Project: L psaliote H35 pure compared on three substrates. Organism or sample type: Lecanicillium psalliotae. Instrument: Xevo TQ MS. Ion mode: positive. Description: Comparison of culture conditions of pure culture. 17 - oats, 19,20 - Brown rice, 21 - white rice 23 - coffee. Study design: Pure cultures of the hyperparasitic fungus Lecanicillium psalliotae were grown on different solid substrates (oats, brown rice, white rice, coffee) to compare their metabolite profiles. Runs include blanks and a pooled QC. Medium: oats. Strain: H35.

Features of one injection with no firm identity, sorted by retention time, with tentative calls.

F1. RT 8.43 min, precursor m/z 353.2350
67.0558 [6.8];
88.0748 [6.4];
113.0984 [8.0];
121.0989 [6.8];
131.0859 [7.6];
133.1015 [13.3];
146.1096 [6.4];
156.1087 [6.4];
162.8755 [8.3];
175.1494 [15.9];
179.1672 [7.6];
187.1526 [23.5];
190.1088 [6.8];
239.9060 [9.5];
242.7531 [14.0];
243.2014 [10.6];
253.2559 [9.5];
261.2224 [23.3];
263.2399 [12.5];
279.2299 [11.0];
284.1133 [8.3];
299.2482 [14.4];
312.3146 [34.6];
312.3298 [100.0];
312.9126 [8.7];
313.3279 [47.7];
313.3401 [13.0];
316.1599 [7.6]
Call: Fragments with one fitting formula: 133.1015 C10H13+, 131.0859 C10H11+.

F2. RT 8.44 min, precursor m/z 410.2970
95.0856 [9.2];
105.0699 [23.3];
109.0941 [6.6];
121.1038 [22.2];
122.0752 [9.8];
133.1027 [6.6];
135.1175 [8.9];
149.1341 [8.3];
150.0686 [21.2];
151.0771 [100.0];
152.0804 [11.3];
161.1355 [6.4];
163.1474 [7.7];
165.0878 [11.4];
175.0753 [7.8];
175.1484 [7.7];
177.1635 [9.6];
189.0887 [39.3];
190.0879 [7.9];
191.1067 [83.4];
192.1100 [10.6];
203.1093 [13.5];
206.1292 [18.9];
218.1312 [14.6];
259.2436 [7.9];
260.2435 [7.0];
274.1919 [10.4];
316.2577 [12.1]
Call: Fragments with one fitting formula: 135.1175 C10H15+, 105.0699 C8H9+, 95.0856 C7H11+.

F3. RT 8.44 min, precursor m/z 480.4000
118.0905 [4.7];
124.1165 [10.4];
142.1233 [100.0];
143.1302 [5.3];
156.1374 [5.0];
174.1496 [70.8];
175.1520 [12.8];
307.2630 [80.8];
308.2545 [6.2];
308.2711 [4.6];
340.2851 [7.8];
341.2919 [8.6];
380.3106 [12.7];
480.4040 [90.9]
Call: Fragments with one fitting formula: 174.1496 C9H20NO2+, 142.1233 C8H16NO+.

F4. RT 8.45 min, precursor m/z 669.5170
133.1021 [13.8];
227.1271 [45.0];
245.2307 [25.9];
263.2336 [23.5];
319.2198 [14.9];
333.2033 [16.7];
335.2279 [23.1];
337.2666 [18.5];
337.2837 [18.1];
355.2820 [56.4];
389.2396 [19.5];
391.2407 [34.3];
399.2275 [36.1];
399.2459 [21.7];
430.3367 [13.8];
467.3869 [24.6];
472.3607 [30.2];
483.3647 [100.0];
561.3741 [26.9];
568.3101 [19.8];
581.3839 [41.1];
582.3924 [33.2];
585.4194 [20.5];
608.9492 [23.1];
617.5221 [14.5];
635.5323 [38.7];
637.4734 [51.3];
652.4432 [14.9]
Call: Fragments with one fitting formula: 133.1021 C10H13+.

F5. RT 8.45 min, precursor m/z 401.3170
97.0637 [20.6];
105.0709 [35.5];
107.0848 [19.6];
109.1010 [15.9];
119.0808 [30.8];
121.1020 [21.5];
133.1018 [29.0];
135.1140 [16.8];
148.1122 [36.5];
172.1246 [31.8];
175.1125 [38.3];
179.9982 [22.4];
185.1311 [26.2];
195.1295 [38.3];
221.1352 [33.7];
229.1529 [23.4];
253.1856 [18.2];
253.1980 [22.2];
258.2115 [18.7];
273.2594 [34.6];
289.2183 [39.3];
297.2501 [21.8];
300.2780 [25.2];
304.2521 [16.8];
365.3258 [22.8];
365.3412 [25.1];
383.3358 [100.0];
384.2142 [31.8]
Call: Losses from the precursor: HCl to 365.3412. Fragments with one fitting formula: 148.1122 C10H14N+, 133.1018 C10H13+, 121.1020 C9H13+, 109.1010 C8H13+.

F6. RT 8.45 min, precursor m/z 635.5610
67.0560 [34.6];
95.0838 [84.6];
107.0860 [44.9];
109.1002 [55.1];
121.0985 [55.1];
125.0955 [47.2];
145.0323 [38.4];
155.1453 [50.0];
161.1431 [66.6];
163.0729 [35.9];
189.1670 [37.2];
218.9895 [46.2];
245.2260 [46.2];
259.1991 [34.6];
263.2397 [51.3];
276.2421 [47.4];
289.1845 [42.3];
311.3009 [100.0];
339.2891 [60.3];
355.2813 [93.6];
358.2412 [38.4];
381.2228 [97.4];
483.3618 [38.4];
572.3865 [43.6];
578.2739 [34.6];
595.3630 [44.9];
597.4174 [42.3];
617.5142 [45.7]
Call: Tentative composition C40H75O5+. This scan alone may not settle the call.

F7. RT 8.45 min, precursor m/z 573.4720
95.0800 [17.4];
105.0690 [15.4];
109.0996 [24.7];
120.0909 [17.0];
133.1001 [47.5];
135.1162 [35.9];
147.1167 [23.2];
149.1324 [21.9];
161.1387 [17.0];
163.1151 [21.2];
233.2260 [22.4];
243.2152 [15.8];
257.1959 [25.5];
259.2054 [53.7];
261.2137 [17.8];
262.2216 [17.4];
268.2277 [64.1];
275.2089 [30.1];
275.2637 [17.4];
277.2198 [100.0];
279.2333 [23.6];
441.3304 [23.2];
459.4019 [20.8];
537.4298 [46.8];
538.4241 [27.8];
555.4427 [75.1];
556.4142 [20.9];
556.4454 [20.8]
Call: Fragments with one fitting formula: 149.1324 C11H17+, 147.1167 C11H15+.

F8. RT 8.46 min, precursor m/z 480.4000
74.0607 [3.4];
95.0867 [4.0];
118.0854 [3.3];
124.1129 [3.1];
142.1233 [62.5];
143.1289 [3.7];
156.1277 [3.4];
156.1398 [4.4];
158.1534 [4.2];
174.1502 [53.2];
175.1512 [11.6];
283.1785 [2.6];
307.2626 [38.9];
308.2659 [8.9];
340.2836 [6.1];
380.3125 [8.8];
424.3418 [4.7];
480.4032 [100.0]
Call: Fragments with one fitting formula: 142.1233 C8H16NO+, 124.1129 C8H14N+, 74.0607 C3H8NO+.

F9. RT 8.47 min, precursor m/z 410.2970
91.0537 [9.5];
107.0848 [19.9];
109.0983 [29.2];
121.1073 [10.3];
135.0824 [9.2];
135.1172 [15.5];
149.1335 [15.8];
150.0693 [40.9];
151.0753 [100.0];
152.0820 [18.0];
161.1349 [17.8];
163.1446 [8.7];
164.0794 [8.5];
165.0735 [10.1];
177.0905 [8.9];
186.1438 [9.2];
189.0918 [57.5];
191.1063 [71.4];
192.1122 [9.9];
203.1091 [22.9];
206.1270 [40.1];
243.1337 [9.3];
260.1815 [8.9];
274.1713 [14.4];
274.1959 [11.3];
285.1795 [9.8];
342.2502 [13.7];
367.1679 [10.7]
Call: Fragments with one fitting formula: 163.1446 C7H19N2O2+, 152.0820 C7H10N3O+, 149.1335 C11H17+, 135.1172 C10H15+, 91.0537 C7H7+.

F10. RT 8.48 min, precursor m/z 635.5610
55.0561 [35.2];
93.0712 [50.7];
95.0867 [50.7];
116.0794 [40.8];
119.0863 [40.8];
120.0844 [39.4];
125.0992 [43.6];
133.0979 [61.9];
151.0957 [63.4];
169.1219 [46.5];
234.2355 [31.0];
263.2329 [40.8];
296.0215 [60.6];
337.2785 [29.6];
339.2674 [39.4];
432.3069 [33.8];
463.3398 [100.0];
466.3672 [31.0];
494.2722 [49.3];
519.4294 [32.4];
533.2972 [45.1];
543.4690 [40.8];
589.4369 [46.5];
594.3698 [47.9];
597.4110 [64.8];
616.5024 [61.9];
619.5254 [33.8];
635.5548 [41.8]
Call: Tentative composition C40H75O5+.

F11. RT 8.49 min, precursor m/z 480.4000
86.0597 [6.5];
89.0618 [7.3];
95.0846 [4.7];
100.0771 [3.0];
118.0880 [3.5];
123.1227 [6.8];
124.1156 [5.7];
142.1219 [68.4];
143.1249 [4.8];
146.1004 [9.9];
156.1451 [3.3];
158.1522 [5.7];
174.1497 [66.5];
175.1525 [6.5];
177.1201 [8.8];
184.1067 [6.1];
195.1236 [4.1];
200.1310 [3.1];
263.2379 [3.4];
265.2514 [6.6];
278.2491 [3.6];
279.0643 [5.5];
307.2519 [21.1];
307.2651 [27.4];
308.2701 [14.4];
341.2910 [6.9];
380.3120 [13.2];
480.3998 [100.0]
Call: Fragments with one fitting formula: 174.1497 C9H20NO2+, 86.0597 C4H8NO+.

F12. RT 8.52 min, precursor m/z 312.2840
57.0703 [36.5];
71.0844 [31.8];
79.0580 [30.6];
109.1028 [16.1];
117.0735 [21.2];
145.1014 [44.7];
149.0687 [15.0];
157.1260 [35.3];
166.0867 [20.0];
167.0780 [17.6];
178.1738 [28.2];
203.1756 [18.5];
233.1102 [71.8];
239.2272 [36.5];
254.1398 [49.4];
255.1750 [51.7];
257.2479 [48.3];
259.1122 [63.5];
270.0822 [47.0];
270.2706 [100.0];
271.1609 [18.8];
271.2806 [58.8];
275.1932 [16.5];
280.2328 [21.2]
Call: Fragments with one fitting formula: 57.0703 C4H9+.

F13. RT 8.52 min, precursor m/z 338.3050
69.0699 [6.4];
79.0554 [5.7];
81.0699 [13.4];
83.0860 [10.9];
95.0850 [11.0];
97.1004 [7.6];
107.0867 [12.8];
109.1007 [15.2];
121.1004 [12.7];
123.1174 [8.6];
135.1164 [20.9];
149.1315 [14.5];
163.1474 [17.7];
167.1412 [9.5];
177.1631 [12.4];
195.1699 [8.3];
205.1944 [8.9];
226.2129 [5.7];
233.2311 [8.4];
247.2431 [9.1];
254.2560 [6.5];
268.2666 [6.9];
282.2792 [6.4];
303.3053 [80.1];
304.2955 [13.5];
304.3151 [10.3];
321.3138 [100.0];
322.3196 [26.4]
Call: Fragments with one fitting formula: 123.1174 C9H15+, 109.1007 C8H13+, 95.0850 C7H11+, 83.0860 C6H11+, 81.0699 C6H9+, 69.0699 C5H9+.

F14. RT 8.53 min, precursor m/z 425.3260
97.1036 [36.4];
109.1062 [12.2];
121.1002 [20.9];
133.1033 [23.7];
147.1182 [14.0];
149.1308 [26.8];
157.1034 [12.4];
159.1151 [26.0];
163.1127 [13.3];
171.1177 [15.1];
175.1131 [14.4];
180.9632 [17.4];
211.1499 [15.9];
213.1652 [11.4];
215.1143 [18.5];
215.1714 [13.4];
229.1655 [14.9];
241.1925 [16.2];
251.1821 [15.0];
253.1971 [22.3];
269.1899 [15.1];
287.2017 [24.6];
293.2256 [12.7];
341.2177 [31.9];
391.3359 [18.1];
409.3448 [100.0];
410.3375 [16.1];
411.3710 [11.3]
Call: Fragments with one fitting formula: 171.1177 C13H15+, 163.1127 C11H15O+.

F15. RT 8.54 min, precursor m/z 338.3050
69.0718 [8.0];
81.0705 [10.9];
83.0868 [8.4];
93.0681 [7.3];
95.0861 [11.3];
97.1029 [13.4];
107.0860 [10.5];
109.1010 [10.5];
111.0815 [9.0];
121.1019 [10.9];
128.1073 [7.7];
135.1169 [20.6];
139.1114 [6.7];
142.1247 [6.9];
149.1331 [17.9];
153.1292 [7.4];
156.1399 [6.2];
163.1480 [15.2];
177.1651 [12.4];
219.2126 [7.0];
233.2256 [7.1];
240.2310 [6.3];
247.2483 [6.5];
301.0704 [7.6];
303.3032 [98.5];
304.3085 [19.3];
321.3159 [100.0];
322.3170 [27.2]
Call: Tentative composition C21H40NO2+. The call may need more than this one scan.
